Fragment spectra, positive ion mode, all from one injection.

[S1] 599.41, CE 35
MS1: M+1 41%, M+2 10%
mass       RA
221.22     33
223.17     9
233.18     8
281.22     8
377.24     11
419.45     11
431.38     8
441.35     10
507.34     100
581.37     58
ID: Best ion formula, uncertain: C40H55O4+. This spectrum alone may not be enough to confirm it. Eluted at 53.6 min.

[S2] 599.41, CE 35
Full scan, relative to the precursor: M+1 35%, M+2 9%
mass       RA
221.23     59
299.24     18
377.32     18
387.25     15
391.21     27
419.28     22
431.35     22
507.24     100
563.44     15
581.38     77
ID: Best ion formula, uncertain: C40H55O4+. This spectrum alone may not be enough to confirm it. Eluted at 53.7 min.

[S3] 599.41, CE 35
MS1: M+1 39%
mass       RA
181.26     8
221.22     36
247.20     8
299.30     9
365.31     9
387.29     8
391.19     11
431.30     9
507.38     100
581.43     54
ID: Best ion formula, uncertain: C40H55O4+. This spectrum alone may not be enough to confirm it. Eluted at 53.7 min.

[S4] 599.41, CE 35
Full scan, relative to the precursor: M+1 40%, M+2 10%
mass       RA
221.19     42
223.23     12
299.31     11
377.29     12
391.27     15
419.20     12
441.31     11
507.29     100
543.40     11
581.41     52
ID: Best ion formula, uncertain: C40H55O4+. This spectrum alone may not be enough to confirm it. Eluted at 53.7 min.

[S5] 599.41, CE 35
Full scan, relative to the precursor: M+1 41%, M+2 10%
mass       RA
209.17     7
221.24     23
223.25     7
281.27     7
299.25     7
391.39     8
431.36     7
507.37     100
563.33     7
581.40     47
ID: Best ion formula, uncertain: C40H55O4+. This spectrum alone may not be enough to confirm it. Eluted at 53.5 min.

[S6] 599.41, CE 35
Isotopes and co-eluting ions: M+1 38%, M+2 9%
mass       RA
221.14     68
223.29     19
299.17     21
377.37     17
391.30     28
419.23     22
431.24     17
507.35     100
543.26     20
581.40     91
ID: Best ion formula, uncertain: C40H55O4+. This spectrum alone may not be enough to confirm it. Eluted at 53.8 min.

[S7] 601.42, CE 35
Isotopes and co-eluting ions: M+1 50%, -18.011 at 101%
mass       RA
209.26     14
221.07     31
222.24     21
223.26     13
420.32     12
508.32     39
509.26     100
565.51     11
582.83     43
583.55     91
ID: Best ion formula, uncertain: C40H57O4+. This spectrum alone may not be enough to confirm it. Eluted at 53.7 min.

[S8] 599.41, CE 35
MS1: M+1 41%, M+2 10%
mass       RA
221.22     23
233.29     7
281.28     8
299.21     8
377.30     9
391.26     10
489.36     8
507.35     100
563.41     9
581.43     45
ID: Best ion formula, uncertain: C40H55O4+. This spectrum alone may not be enough to confirm it. Confidence 0.76. Eluted at 53.6 min.

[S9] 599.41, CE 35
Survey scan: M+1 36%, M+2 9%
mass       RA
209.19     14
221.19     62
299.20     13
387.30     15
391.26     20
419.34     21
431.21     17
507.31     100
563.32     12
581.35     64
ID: Best ion formula, uncertain: C40H55O4+. This spectrum alone may not be enough to confirm it. Eluted at 53.8 min.

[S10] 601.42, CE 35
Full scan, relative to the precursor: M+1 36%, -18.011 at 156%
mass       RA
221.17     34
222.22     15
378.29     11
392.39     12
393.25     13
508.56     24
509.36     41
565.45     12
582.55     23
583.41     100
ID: Best ion formula, uncertain: C40H57O4+. This spectrum alone may not be enough to confirm it. Eluted at 53.8 min.

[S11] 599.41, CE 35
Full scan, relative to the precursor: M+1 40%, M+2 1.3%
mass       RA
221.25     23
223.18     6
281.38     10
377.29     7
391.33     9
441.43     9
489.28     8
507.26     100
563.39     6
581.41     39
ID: Best ion formula, uncertain: C40H55O4+. This spectrum alone may not be enough to confirm it. Eluted at 53.6 min.

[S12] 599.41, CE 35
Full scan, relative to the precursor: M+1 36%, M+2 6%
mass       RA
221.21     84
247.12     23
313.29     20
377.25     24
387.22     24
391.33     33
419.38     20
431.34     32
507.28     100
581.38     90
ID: Best ion formula, uncertain: C40H55O4+. This spectrum alone may not be enough to confirm it. Eluted at 53.8 min.

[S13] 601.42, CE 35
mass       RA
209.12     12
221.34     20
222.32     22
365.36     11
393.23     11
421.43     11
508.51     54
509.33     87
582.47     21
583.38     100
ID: Best ion formula, uncertain: C40H57O4+. This spectrum alone may not be enough to confirm it. The spectrum may be mixed. Eluted at 53.7 min.

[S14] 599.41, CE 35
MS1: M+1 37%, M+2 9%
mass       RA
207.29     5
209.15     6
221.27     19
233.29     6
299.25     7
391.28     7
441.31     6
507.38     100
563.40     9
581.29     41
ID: Best ion formula, uncertain: C40H55O4+. This spectrum alone may not be enough to confirm it. Eluted at 53.5 min.

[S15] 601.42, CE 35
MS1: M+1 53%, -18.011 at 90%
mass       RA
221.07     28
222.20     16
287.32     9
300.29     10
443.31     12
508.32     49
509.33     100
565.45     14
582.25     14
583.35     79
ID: Best ion formula, uncertain: C40H57O4+. This spectrum alone may not be enough to confirm it. Eluted at 53.5 min.

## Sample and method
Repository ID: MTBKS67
